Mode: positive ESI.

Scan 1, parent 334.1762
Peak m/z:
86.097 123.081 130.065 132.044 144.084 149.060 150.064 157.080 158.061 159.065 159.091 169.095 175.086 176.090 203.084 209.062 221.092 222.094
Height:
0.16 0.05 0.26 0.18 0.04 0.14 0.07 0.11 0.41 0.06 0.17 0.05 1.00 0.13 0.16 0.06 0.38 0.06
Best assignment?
C17H24N3O4+; most likely C17H23N3O4 as [M+H]+. No structure assigned. Likely class: Carboxylic acids and derivatives. Retention 1.1 min.
Possible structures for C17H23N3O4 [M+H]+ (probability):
  CC(C)CC(NC(=O)C(N)CC1C(=O)Nc2ccccc21)C(=O)O 11%
  CC(C)CC(N)C(=O)NC(CC1C(=O)Nc2ccccc21)C(=O)O (in silico) 4%
  not listed 85%
Peak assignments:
  86.097: C5H12N+
  130.065: C9H8N+
  132.044: C8H6NO+
  149.060: C9H9O2+
  158.061: C10H8NO+
  159.091: C10H11N2+
  169.095: C8H13N2O2+
  175.086: C10H11N2O+
  203.084: C16H11+
  221.092: C11H13N2O3+

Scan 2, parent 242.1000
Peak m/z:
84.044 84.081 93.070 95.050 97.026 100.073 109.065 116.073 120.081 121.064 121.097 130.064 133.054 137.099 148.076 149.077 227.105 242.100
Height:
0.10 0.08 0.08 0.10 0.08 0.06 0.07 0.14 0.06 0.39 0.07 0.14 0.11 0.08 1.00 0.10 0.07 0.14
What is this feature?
Likely pantothenic acid, CC(C)(CO)C(O)C(=O)NCCC(=O)O (C9H17NO5, [M+Na]+). Likely class: Organooxygen compounds. Another ion of the same compound would help confirm this. Retention 0.7 min.
Peak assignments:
  84.044: C4H6NO+
  84.081: C5H10N+
  93.070: C7H9+
  95.050: C6H7O+
  97.026: C3H6NaO2+
  109.065: C7H9O+
  120.081: C8H10N+
  121.064: C8H9O+
  148.076: C9H10NO+
  242.100: C9H17NNaO5+ precursor

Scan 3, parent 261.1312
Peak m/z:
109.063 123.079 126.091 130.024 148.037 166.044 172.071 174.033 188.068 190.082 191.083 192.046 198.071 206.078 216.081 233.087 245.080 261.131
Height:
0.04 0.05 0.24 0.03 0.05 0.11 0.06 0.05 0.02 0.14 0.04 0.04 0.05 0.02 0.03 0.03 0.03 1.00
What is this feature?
Best ion formula, uncertain: C10H22NaO6+. Another ion of the same compound would help confirm this. Retention 1.0 min.

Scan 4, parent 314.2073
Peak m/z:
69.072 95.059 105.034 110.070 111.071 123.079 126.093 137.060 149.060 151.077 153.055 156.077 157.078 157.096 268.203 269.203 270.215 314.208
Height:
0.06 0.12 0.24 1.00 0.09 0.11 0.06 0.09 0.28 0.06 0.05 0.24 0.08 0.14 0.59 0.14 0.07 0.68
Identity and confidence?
Best ion formula, uncertain: C15H28N3O4+. Retention 1.2 min.
Peak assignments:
  95.059: C5H7N2+
  105.034: C7H5O+
  110.070: C5H8N3+
  137.060: C8H9O2+
  149.060: C9H9O2+
  153.055: C8H9O3+
  156.077: C6H10N3O2+
  157.096: C7H13N2O2+
  268.203: C14H26N3O2+
  270.215: C14H28N3O2+
  314.208: C15H28N3O4+ precursor

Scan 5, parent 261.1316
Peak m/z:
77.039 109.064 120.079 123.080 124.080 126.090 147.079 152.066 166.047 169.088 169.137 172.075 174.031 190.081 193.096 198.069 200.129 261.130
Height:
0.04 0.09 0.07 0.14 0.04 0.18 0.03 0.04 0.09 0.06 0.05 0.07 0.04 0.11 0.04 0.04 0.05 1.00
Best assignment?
No confident formula. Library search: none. Retention 0.9 min.

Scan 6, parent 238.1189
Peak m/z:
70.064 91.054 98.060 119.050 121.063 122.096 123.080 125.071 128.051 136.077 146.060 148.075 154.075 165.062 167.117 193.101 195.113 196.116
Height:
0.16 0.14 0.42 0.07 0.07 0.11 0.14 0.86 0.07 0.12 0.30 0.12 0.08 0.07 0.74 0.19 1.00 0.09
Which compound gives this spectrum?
Best ion formula, uncertain: C11H16N3O3+. Retention 0.5 min.
Peak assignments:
  70.064: C4H8N+
  91.054: C7H7+
  98.060: C5H8NO+
  119.050: C8H7O+
  121.063: C8H9O+
  122.096: C8H12N+
  125.071: C6H9N2O+
  146.060: C9H8NO+
  148.075: C9H10NO+
  167.117: C9H15N2O+
  195.113: C10H15N2O2+

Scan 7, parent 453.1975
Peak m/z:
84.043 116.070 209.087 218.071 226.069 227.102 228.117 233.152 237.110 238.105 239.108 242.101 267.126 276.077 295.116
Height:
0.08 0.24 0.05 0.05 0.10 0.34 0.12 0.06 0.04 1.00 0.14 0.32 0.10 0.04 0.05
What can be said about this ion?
The ion is C20H29N4O8+. This scan alone may not settle the call. Retention 0.7 min.
Possible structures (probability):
  PyroGlu-Pro, O=C1CCC(C(=O)N2CCCC2C(=O)O)N1 as [2M+H]+ 30%
  Cyclo(Pro-Glu), O=C(O)CCC1NC(=O)C2CCCN2C1=O as [2M+H]+ 5%
  Cyclopetide 1, O=C(O)CCC1NC(=O)C2CCCN2C(=O)C(CCC(=O)O)NC(=O)C2CCCN2C1=O as [M+H]+ 3%
  not listed 62%
Peak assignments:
  84.043: C4H6NO+
  116.070: C5H10NO2+
  209.087: C5H13N4O5+
  218.071: C14H8N3+
  226.069: C10H12NO5+
  227.102: C10H15N2O4+
  228.117: C6H18N3O6+
  233.152: C15H21O2+
  242.101: C11H16NO5+
  295.116: C15H19O6+

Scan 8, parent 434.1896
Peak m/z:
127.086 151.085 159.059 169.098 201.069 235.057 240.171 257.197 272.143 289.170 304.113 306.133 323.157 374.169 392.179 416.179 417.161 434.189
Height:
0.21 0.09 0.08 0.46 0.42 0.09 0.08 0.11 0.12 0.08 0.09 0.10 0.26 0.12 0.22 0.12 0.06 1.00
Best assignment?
C17H32N5O4S2+; most likely C17H31N5O4S2 as [M+H]+. No structure assigned. Likely class: Carboxylic acids and derivatives. Retention 0.5 min.
Peak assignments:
  127.086: C6H11N2O+
  159.059: C6H11N2OS+
  169.098: C8H13N2O2+
  240.171: C12H22N3O2+
  257.197: C12H25N4O2+
  272.143: C12H22N3O2S+
  289.170: C12H25N4O2S+
  323.157: C12H27N4O2S2+
  374.169: C15H28N5O2S2+
  392.179: C15H30N5O3S2+
  416.179: C17H30N5O3S2+
  417.161: C17H29N4O4S2+
  434.189: C17H32N5O4S2+ precursor

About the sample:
Species: Homo sapiens
Acquired on: maXis
Sample: extract: 90% ethanol, resuspended in 50% methanol; material: feces (swab extract); method: C18 RP-UHPLC, positive ESI, Bruker maXis Impact HD
Title: feeding study
Keywords: human, fecal, swab wash test
